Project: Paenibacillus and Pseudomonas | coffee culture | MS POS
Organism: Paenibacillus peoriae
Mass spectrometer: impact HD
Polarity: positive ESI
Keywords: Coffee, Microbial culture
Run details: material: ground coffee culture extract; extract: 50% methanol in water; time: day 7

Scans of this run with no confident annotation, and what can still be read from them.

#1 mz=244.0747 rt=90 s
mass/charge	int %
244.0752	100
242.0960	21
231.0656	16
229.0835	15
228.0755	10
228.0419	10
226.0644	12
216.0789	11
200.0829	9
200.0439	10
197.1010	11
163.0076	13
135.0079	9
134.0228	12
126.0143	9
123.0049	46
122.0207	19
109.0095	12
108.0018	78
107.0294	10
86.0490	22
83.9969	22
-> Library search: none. Formula: undetermined. Neutral losses: H2O to 226.0644, CO to 216.0789, CO2 to 200.0829.

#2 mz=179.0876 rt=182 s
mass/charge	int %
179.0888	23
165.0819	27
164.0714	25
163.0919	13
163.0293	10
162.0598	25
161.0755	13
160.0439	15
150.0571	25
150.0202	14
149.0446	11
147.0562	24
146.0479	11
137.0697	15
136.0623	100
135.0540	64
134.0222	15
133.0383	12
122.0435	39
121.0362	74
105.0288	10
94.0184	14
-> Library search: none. Formula: undetermined. Neutral losses: NH3 to 162.0598, H2O to 161.0755.

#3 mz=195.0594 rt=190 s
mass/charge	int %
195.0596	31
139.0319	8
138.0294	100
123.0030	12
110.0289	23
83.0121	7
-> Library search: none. Formula: undetermined.

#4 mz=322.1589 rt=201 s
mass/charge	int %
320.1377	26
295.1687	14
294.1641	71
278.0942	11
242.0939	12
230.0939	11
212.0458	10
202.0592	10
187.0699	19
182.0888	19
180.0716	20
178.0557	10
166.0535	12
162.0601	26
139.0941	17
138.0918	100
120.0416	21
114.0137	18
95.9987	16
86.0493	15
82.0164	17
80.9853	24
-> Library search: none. Formula: undetermined. Neutral losses: CO to 294.1641. Low-mass fragments fit 138.0918 C8H12NO+.

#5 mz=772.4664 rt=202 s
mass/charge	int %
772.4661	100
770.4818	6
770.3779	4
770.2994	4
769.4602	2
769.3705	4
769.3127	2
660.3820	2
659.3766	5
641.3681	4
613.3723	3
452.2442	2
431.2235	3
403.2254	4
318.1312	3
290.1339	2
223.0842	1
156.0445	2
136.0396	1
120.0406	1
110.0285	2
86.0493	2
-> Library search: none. Formula: undetermined.

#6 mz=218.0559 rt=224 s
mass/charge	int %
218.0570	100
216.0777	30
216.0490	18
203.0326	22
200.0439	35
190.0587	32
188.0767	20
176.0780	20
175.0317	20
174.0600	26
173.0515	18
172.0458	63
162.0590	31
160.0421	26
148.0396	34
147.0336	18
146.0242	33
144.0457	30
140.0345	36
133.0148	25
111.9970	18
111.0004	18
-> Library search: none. Formula: undetermined. Neutral losses: H2O to 200.0439.

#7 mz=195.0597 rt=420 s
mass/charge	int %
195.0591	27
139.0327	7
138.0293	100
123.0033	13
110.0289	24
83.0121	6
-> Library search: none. Formula: undetermined.

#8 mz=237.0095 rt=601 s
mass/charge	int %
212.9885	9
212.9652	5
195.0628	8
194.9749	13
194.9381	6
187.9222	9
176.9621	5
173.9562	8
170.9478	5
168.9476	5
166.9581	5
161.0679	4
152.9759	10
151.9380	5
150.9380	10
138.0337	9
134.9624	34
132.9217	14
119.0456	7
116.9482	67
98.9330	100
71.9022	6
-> Reads as inorganic or metal-containing ion.
